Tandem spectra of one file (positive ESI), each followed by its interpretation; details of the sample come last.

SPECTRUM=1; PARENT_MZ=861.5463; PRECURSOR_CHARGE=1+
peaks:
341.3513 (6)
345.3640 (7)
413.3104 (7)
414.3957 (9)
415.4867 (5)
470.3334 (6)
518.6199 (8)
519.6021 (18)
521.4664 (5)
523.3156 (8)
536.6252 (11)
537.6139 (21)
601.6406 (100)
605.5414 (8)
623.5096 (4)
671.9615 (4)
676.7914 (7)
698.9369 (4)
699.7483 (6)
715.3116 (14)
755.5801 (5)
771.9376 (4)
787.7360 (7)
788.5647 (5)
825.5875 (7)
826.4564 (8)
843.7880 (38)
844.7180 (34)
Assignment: Tentative composition C45H82O13P+. This ion alone may not settle the call. Some main peaks are unassigned, so the spectrum may be mixed. It comes off at 2840 s.

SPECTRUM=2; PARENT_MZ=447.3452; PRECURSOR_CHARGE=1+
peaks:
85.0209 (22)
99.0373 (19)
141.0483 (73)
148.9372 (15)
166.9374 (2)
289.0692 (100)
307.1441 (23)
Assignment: Tentative composition C28H47O4+. This scan alone may not settle the call. Some main peaks are unassigned, so the spectrum may be mixed. It comes off at 2841 s.

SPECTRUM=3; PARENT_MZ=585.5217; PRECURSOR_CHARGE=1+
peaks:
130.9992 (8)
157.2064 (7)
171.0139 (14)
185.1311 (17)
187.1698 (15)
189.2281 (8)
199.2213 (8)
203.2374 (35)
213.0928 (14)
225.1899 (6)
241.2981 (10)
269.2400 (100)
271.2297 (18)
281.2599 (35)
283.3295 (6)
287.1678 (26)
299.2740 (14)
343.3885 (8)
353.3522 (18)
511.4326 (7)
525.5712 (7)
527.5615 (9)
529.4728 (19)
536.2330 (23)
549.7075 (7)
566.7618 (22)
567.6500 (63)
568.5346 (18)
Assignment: Tentative composition C39H69O3+. This scan alone may not settle the call. Some main peaks are unassigned, so the spectrum may be mixed. It comes off at 2847 s.

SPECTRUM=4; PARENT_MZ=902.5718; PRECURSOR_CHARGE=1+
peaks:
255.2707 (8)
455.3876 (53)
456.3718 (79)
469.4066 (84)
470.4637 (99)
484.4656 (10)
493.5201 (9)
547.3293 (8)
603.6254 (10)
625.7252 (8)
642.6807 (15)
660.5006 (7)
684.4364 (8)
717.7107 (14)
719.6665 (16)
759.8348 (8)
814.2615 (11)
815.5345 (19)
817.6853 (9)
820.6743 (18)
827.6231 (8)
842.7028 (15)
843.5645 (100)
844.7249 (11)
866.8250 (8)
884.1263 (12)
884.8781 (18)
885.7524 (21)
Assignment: Tentative composition C47H85NO13P+. Estimated probability 0.56. It comes off at 2849 s.
Fragment ions: 843.5645 C45H82NO11P+•; 547.3293 C31H47O8+; 469.4066 C32H53O2+; 455.3876 C31H51O2+

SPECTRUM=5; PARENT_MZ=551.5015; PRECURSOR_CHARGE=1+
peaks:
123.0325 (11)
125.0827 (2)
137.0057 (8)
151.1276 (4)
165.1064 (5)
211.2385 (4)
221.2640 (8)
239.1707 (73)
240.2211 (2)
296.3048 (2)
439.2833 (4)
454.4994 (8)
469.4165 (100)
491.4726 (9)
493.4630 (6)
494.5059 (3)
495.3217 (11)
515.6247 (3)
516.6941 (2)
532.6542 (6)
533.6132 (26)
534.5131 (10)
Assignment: Tentative composition C35H67O4+. This scan alone may not settle the call. Some main peaks are unassigned, so the spectrum may be mixed. It comes off at 2854 s.

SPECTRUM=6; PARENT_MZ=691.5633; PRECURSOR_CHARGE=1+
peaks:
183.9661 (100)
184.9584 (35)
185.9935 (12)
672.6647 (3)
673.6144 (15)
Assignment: Reads as inorganic or metal-containing ion. This scan alone may not settle the call. Estimated probability 0.78. It comes off at 2862 s.

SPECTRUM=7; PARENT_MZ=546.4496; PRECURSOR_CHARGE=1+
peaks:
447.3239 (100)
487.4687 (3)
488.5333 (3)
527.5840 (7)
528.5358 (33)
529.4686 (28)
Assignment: The ion is C34H60NO4+. This scan alone may not settle the call. Some main peaks are unassigned, so the spectrum may be mixed. It comes off at 2866 s.

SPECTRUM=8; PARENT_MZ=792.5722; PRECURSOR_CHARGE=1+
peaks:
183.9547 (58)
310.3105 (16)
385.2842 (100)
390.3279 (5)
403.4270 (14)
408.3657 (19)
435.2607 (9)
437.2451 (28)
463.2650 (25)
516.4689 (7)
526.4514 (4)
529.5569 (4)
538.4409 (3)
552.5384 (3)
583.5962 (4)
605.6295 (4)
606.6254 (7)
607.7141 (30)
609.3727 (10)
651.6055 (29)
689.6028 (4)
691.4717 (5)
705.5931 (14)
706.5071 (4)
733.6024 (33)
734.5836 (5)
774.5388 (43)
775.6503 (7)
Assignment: Tentative composition C42H83NO10P+. Likely class: Glycerophospholipids. Estimated probability 0.84. It comes off at 2870 s.
Fragment ions: 774.5388 C42H79O10P+•; 463.2650 C19H44O10P+; 310.3105 C20H40NO+

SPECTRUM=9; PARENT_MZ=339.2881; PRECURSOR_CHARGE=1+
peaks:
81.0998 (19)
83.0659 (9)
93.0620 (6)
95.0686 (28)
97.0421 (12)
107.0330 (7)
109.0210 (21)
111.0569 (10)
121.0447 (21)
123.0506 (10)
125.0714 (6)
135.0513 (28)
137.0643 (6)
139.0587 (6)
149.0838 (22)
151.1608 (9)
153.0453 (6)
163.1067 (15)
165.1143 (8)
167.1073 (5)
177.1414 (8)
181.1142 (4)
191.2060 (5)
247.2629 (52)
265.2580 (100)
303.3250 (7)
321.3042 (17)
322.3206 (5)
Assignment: Tentative composition C21H39O3+. This scan alone may not settle the call. Some main peaks are unassigned, so the spectrum may be mixed. It comes off at 2871 s.

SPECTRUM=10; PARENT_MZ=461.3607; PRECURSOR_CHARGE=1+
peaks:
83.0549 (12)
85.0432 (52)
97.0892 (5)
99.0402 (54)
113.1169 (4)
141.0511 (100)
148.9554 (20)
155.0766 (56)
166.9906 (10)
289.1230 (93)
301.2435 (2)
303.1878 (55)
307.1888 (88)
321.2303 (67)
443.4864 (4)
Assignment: Tentative composition C29H49O4+. This ion alone may not settle the call. Some main peaks are unassigned, so the spectrum may be mixed. It comes off at 2877 s.

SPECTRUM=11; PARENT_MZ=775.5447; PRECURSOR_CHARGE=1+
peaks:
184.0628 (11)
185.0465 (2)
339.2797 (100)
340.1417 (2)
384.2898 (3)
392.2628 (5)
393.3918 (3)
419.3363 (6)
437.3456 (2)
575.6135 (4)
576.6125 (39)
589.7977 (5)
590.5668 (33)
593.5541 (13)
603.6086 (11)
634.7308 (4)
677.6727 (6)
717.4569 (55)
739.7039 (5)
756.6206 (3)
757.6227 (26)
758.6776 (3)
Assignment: Tentative composition C42H80O10P+. This scan alone may not settle the call. It comes off at 2880 s.

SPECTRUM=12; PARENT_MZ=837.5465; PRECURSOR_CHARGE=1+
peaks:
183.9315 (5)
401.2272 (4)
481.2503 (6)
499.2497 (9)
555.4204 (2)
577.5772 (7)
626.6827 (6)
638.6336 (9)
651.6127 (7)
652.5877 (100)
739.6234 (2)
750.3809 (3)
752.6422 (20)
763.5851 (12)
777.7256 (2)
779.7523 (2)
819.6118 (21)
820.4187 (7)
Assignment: Tentative composition C43H82O13P+. This ion alone may not settle the call. It comes off at 2887 s.

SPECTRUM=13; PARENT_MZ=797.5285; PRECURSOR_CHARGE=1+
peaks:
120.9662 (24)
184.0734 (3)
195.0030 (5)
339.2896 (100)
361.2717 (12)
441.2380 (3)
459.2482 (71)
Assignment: Tentative composition C42H79NaO10P+. It comes off at 2895 s.
Fragment ions: 459.2482 C21H41NaO7P+; 361.2717 C21H38NaO3+; 339.2896 C21H39O3+; 195.0030 C3H9NaO6P+

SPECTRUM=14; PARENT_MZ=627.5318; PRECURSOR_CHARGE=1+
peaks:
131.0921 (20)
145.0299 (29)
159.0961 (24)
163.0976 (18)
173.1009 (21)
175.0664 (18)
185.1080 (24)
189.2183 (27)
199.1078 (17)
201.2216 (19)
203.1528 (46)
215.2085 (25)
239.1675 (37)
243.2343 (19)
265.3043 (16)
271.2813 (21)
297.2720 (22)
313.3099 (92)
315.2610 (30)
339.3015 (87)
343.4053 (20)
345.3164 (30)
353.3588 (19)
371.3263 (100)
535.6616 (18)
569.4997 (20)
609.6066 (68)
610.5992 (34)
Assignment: The ion is C41H71O4+. This scan alone may not settle the call. Some main peaks are unassigned, so the spectrum may be mixed. It comes off at 2897 s.

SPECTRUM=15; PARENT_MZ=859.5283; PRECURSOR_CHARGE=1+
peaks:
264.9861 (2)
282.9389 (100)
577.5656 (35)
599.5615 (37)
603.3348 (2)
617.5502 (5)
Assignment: Tentative composition C43H81NaO13P+. This scan alone may not settle the call. Some main peaks are unassigned, so the spectrum may be mixed. It comes off at 2900 s.

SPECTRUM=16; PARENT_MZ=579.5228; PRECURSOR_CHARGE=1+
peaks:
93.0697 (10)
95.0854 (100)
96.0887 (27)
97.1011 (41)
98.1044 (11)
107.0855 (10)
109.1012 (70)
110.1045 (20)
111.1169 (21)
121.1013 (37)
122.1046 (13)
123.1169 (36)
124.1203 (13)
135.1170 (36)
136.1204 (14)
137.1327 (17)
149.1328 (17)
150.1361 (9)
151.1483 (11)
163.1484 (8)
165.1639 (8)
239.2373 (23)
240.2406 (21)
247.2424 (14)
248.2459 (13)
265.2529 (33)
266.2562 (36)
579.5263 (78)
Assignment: Low-mass fragments fit 165.1639 C12H21+, 163.1484 C12H19+, 151.1483 C11H19+, 149.1328 C11H17+, 137.1327 C10H17+, 135.1170 C10H15+, 123.1169 C9H15+, 121.1013 C9H13+, 111.1169 C8H15+, 109.1012 C8H13+, 107.0855 C8H11+, 97.1011 C7H13+, 95.0854 C7H11+, 93.0697 C7H9+. Ranked ion formulas (unconfirmed): C39H67N2O+, score 0.11. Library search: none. It comes off at 2901 s.

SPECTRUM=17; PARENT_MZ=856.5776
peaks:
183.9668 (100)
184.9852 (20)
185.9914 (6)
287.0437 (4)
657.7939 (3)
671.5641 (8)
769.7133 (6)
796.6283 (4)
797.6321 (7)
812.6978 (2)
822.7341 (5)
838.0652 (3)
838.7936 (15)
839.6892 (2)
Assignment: Tentative composition C43H85NO13P+. The selected precursor is its M+2 isotope peak. It comes off at 2904 s.

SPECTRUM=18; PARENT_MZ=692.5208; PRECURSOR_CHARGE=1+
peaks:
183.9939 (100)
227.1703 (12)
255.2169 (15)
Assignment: Tentative composition C37H75NO8P+. It comes off at 2927 s.

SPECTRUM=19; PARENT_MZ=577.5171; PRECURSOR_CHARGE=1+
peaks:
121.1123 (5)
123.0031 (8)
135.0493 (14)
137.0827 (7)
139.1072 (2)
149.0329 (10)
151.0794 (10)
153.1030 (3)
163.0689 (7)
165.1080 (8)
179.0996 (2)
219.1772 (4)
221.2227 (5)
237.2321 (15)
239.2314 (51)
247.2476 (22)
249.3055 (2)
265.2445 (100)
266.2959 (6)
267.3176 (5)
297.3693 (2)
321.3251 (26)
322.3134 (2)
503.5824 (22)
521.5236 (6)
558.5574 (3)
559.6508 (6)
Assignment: Tentative composition C37H69O4+. Some main peaks are unassigned, so the spectrum may be mixed. It comes off at 2931 s.

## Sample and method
Source: Homo sapiens
MS platform: LTQ Orbitrap Velos
Treatment: MERS-CoV delta16 mutant infection
Material: Calu-3 2B4 cells
Method: lipidomics, positive mode
Time: 0 hours
Project: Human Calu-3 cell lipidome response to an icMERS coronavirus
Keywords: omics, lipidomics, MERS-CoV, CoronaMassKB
